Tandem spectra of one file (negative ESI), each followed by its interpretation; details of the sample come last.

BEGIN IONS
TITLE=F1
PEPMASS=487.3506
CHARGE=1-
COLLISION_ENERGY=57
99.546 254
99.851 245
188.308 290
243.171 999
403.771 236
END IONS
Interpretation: Composition C24H47N4O6-; not identified further. This ion alone may not settle the call. Some main peaks are unassigned, so the spectrum may be mixed. It comes off at 2.0 min.

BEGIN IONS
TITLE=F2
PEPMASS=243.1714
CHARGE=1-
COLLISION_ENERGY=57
51.071 19
129.103 24 C6H13N2O-
130.086 290 C6H12NO2-
199.182 131 C11H23N2O- loss of CO2
218.771 20
243.171 999 C12H23N2O3- precursor
END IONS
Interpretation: C12H23N2O3-; most likely C12H24N2O3 as [M-H]-. No structure assigned. Likely class: Carboxylic acids and derivatives. (p = 0.99). It comes off at 2.1 min.
Structure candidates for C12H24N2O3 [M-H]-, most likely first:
- Leucylleucine, CC(C)CC(N)C(=O)NC(CC(C)C)C(=O)O: 0.30
- H-Leu-Ile-OH, CCC(C)C(NC(=O)C(N)CC(C)C)C(=O)O: 0.13
- H-Ile-Leu-OH, CCC(C)C(N)C(=O)NC(CC(C)C)C(=O)O: 0.05
- Isoleucylisoleucine, CCC(C)C(N)C(=O)NC(C(=O)O)C(C)CC: 0.04
- something else: 0.48

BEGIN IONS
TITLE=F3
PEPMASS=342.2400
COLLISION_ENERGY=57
68.995 208
112.985 242
116.071 193 C5H10NO2-
129.102 67 C6H13N2O-
130.087 248 C6H12NO2-
185.166 112 C10H21N2O-
199.181 90 C11H23N2O-
288.141 52
308.740 55
342.240 999 C17H32N3O4- precursor
END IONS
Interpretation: C17H32N3O4-; most likely C17H33N3O4 as [M-H]-. No structure assigned. (p = 0.89). It comes off at 2.0 min.

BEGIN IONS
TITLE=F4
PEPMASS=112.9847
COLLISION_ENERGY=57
68.995 999 CF3- loss of CO2
112.985 45 C2F3O2- precursor
END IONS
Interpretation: Likely Trifluoroacetic acid, O=C(O)C(F)(F)F (C2HF3O2, [M-H]-). Likely class: Carboxylic acids and derivatives. A better scan would help confirm this. (p = 0.77). It comes off at 2.0 min.
Structure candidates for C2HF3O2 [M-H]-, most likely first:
- Trifluoroacetic acid, O=C(O)C(F)(F)F: 0.77
- something else: 0.23

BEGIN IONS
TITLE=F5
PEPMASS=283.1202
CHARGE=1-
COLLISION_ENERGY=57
67.029 180 C3H3N2-
84.009 48 C3H2NO2-
111.019 497 C4H3N2O2-
118.040 66 C6H4N3-
122.032 58
124.028 63
136.051 79 C6H6N3O-
142.136 58
146.061 123 C9H8NO-
171.152 68
174.001 56
186.056 59 C11H8NO2- loss of C4H7N3
203.082 407 C11H11N2O2- loss of C4H4N2
238.098 89 C14H12N3O- loss of CH3NO
283.120 999 C15H15N4O2- precursor
END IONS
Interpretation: [M-H]- of C15H16N4O2; probably CYCLO(-HIS-PHE), O=C1NC(Cc2cnc[nH]2)C(=O)NC1Cc1ccccc1 or a near isomer. Likely class: Carboxylic acids and derivatives. (p = 0.73). It comes off at 2.1 min.
Structure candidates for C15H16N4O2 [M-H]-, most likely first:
- CYCLO(-HIS-PHE), O=C1NC(Cc2cnc[nH]2)C(=O)NC1Cc1ccccc1: 0.73
- something else: 0.27

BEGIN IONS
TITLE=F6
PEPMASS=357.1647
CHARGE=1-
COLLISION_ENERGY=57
55.121 432
68.995 999 CF3-
77.555 397
112.985 940 C2F3O2-
138.267 449
147.193 433
END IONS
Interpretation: Composition C14H24F3N2O5-; not identified further. This ion alone may not settle the call. (p = 0.98). It comes off at 2.0 min.

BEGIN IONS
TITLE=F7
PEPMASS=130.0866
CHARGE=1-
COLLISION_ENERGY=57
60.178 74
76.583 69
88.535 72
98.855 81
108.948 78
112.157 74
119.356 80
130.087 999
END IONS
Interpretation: Ion formula probably C6H12NO2-. A better scan would help confirm this. It comes off at 2.0 min.

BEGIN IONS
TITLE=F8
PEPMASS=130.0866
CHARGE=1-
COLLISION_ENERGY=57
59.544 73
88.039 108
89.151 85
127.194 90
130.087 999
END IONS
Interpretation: Composition C6H12NO2-; not identified further. A better scan would help confirm this. It comes off at 2.1 min.

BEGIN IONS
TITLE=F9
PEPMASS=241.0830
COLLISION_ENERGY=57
139.051 66 C6H7N2O2-
161.878 59
169.061 75 C7H9N2O3- loss of C3H4O2
181.062 201 C8H9N2O3- loss of C2H4O2
197.093 195 C9H13N2O3- loss of CO2
223.071 92 C10H11N2O4- loss of H2O
241.083 999 C10H13N2O5- precursor
END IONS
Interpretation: Ion formula probably C10H13N2O5-. (p = 0.73). It comes off at 2.0 min.

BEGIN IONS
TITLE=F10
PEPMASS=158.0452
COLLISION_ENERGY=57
75.068 148
90.958 151
101.046 141
114.055 999 C5H8NO2- loss of CO2
115.920 157
END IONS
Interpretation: C6H8NO4-; most likely C6H9NO4 as [M-H]-. No structure assigned. (p = 0.78). It comes off at 2.0 min.
Structure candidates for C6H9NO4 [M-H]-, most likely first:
- CCG-IV, NC(C(=O)O)C1CC1C(=O)O: 0.11
- 2-carbamoyl-3,3-dimethyloxirane-2-carboxylic acid, CC1(C)OC1(C(N)=O)C(=O)O: 0.03
- something else: 0.86

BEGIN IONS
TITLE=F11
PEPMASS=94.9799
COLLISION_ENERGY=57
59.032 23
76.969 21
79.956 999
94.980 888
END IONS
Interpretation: Ion formula probably CH3O3S-. (p = 0.54). It comes off at 2.0 min.
Structure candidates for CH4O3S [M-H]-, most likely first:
- Methanesulfonic acid, CS(=O)(=O)O: 0.49
- something else: 0.51

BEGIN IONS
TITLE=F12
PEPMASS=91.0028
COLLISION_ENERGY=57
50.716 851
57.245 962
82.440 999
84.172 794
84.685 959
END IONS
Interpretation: Reads as inorganic or metal-containing ion. A better scan would help confirm this. (p = 0.78). It comes off at 2.0 min.

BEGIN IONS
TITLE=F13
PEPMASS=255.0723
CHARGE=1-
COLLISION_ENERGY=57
75.008 999 C2H3O3-
83.969 113
98.097 130
101.023 135 C4H5O3-
148.194 126
END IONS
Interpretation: Composition C8H15O9-; not identified further. (p = 0.92). It comes off at 2.0 min.
Structure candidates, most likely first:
- Gluconic acid, O=C(O)C(O)C(O)C(O)C(O)CO as [M+CH3COO]-: 0.30
- 2,3,4,5,6,7,8-heptahydroxyoctanoic acid, O=C(O)C(O)C(O)C(O)C(O)C(O)C(O)CO as [M-H]-: 0.09
- something else: 0.61

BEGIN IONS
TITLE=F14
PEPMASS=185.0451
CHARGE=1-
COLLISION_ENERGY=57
55.018 273 C3H3O-
57.033 62 C3H5O-
59.013 280 C2H3O2-
69.033 47 C4H5O-
71.013 74 C3H3O2-
73.028 92 C3H5O2-
81.034 69 C5H5O-
83.013 186 C4H3O2-
85.029 495 C4H5O2-
87.008 190 C3H3O3- loss of C5H6O2
97.028 70 C5H5O2- loss of C3H4O3
99.044 474 C5H7O2- loss of C3H2O3
111.008 658 C5H3O3- loss of C3H6O2
113.016 44
113.023 261 C5H5O3- loss of C3H4O2
116.037 45
123.044 162 C7H7O2- loss of CH2O3
125.023 523 C6H5O3- loss of C2H4O2
130.064 47
143.034 172 C6H7O4- loss of C2H2O
152.960 48
167.034 425 C8H7O4- loss of H2O
185.045 999 C8H9O5- precursor
END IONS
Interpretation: Ion formula probably C8H9O5-. This spectrum alone may not be enough to confirm it. (p = 0.56). It comes off at 2.0 min.

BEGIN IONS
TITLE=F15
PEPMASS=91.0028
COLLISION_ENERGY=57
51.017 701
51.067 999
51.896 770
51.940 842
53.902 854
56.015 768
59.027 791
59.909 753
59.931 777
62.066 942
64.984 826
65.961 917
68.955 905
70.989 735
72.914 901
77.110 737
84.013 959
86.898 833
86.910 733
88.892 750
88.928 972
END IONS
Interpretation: Reads as inorganic or metal-containing ion. (p = 0.65). It comes off at 2.0 min.

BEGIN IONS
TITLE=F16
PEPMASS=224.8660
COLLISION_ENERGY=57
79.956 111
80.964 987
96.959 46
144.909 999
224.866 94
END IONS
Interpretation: Reads as inorganic or metal-containing ion. (p = 0.80). It comes off at 2.1 min.

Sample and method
Instrument: Thermo Q Exactive HF hybrid Orbitrap
Preparation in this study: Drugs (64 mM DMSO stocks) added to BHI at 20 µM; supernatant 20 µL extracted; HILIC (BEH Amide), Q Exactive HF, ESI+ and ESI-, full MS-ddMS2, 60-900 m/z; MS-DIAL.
Run type: pooled QC
This injection: factor: Pool; chromatography: HILIC; ACQUITY UPLC BEH Amide (150 x 2.1mm,1.7um); material: Media; sample source: bacterial growth media
Project: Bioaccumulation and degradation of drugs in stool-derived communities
